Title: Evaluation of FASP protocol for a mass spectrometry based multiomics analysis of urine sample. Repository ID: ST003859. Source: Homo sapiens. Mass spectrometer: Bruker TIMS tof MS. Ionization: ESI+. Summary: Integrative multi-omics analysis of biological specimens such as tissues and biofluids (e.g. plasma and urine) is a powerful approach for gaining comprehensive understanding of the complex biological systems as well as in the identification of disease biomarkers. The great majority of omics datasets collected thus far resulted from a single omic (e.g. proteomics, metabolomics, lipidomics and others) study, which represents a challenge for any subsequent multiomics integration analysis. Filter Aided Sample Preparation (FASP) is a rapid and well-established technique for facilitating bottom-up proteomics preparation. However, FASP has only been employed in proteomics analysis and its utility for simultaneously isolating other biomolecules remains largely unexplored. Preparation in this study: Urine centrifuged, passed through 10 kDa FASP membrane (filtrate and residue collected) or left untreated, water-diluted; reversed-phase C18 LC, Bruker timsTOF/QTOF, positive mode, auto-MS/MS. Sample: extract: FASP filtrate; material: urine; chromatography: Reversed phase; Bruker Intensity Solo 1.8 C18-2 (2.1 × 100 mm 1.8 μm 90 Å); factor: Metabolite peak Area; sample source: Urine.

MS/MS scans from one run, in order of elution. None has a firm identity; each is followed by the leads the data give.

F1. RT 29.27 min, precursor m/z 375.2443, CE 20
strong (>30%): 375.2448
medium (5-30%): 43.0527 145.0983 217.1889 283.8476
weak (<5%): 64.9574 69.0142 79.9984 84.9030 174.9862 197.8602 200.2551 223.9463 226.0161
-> Ion formula probably C21H36NaO4+. Another ion of the same compound would help confirm this.

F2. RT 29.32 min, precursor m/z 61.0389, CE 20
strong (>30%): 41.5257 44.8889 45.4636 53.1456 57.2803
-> Ion formula probably CH5N2O+. This scan alone may not settle the call. Some main peaks are unassigned, so the spectrum may be mixed.

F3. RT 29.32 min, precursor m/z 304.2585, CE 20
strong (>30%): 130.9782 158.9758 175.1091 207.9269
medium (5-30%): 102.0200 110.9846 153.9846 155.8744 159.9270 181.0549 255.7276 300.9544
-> Ion formula probably C18H35NNaO+. Another ion of the same compound would help confirm this. Some main peaks are unassigned, so the spectrum may be mixed.

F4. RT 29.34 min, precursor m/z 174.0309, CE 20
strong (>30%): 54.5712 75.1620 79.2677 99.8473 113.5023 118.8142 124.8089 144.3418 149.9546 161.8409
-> Ion formula probably C5H8N3O2S+. This scan alone may not settle the call. Some main peaks are unassigned, so the spectrum may be mixed.

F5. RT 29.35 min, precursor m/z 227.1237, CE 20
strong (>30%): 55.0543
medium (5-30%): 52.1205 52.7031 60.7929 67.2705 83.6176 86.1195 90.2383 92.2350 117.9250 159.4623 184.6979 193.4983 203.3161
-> Ion formula probably C12H19O4+. This scan alone may not settle the call. Some main peaks are unassigned, so the spectrum may be mixed.

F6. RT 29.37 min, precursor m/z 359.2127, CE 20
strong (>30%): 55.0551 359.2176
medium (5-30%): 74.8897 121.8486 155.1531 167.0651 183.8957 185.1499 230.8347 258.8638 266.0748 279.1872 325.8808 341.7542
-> Low-mass fragments fit 155.1531 C9H19N2+, 55.0551 C4H7+.

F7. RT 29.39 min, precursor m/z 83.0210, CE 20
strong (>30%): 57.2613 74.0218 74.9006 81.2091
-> Ion formula probably CH4N2NaO+. Another ion of the same compound would help confirm this. Some main peaks are unassigned, so the spectrum may be mixed.

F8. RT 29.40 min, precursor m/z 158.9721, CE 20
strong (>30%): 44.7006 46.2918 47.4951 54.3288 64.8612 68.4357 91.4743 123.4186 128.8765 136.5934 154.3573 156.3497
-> Reads as inorganic or metal-containing ion. This scan alone may not settle the call. Confidence 0.78.

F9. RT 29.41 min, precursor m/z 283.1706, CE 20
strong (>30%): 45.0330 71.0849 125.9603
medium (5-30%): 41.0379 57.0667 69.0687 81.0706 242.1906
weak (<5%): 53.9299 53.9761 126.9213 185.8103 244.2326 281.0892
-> Low-mass fragments fit 81.0706 C6H9+, 71.0849 C5H11+, 69.0687 C5H9+, 45.0330 C2H5O+, 41.0379 C3H5+.

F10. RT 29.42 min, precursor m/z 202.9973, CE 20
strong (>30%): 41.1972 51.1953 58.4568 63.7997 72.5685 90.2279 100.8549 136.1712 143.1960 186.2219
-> Reads as inorganic or metal-containing ion. This scan alone may not settle the call. Confidence 0.78.

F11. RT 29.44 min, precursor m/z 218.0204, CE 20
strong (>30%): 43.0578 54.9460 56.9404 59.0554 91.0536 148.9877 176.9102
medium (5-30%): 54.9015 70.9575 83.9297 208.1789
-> Reads as inorganic or metal-containing ion. This scan alone may not settle the call. Confidence 0.78.

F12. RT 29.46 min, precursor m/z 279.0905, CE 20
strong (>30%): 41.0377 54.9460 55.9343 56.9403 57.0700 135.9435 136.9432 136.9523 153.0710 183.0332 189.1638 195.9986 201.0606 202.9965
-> Low-mass fragments fit 57.0700 C4H9+, 41.0377 C3H5+.

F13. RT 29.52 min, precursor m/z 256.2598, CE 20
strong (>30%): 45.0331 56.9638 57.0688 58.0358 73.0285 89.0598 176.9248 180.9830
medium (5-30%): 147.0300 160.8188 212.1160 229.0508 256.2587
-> Low-mass fragments fit 57.0688 C4H9+, 45.0331 C2H5O+.

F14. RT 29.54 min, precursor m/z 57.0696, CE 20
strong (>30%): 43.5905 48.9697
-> Ion formula probably C4H9+. Possibly formed in the source. Some main peaks are unassigned, so the spectrum may be mixed.

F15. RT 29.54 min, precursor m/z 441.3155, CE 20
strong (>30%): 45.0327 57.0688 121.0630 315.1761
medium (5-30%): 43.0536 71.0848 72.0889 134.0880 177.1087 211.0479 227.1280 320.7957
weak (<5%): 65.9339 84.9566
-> Low-mass fragments fit 71.0848 C5H11+, 57.0688 C4H9+, 45.0327 C2H5O+, 43.0536 C3H7+.

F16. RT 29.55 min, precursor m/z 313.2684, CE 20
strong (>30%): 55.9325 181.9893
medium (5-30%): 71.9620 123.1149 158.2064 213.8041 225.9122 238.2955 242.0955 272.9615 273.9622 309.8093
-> Ion formula probably C19H37O3+. This scan alone may not settle the call. Some main peaks are unassigned, so the spectrum may be mixed.

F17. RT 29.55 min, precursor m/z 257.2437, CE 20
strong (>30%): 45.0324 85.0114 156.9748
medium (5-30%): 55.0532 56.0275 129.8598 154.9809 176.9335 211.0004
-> Ion formula C16H33O2+; adduct and structure open. This scan alone may not settle the call. Confidence 0.92.
Ranked candidates for C16H32O2 [M+H]+: Hexyl decanoate, CCCCCCCCCC(=O)OCCCCCC 0.26; Butyl laurate, CCCCCCCCCCCC(=O)OCCCC 0.05; Methyl pentadecanoate, CCCCCCCCCCCCCCC(=O)OC 0.05; none of these 0.64
Assigned peaks: 55.0532 C4H7+; 45.0324 C2H5O+

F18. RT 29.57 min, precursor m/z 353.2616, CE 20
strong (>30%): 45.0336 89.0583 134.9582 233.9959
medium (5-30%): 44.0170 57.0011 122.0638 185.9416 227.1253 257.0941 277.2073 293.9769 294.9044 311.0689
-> Low-mass fragments fit 89.0583 C4H9O2+, 45.0336 C2H5O+. Possible markers: 89.0583 (polyethylene glycol unit).

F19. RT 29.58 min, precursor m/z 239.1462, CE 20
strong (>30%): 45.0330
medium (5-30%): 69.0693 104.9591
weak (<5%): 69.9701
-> [M+H]+ of C10H22O6, probably pentaethylene glycol, OCCOCCOCCOCCOCCO. Class: Organooxygen compounds. This scan alone may not settle the call. Confidence 0.71.
Ranked candidates for C10H22O6 [M+H]+: pentaethylene glycol, OCCOCCOCCOCCOCCO 0.71; none of these 0.29
Assigned peaks: 69.0693 C5H9+; 45.0330 C2H5O+

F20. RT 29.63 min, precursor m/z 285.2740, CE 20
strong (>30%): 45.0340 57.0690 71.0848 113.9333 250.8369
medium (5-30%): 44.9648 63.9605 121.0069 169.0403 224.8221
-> Low-mass fragments fit 71.0848 C5H11+, 57.0690 C4H9+, 45.0340 C2H5O+.

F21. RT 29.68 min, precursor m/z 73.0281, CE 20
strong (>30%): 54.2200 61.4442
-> Ion formula probably C3H5O2+. Possibly formed in the source. Some main peaks are unassigned, so the spectrum may be mixed.

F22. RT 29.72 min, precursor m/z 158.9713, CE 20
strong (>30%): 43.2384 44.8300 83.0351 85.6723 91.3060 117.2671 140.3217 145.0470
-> Reads as inorganic or metal-containing ion. This scan alone may not settle the call. Confidence 0.77.

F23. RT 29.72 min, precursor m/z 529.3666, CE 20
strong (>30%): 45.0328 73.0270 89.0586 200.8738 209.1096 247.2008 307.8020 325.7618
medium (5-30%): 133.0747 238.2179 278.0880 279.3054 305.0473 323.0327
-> Low-mass fragments fit 89.0586 C4H9O2+, 73.0270 C3H5O2+, 45.0328 C2H5O+. Possible markers: 89.0586 (polyethylene glycol unit).

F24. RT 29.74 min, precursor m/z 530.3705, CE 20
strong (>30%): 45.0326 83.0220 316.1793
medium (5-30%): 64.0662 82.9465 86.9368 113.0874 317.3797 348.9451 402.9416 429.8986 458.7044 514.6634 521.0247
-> Low-mass fragments fit 83.0220 C3H3N2O+, 45.0326 C2H5O+.

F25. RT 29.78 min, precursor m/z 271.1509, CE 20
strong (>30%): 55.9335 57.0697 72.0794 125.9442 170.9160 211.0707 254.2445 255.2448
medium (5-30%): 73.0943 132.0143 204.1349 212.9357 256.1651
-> Low-mass fragments fit 72.0794 C4H10N+, 57.0697 C4H9+.

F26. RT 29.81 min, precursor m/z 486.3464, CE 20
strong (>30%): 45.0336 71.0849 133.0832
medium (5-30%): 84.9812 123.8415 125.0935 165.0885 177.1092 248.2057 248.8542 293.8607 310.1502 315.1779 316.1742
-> Low-mass fragments fit 71.0849 C5H11+, 45.0336 C2H5O+.

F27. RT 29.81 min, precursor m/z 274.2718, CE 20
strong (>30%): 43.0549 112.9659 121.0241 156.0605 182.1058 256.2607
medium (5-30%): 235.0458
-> Precursor loses H2O to 256.2607. Low-mass fragments fit 43.0549 C3H7+.

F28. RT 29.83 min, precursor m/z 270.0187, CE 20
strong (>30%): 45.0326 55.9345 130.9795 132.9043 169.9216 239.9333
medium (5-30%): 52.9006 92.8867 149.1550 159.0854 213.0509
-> Reads as inorganic or metal-containing ion. Confidence 0.65.

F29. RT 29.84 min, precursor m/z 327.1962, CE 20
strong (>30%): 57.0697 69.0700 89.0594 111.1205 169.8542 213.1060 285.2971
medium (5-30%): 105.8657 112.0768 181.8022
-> Low-mass fragments fit 112.0768 C6H10NO+, 89.0594 C4H9O2+, 69.0700 C5H9+, 57.0697 C4H9+. Possible markers: 89.0594 (polyethylene glycol unit).
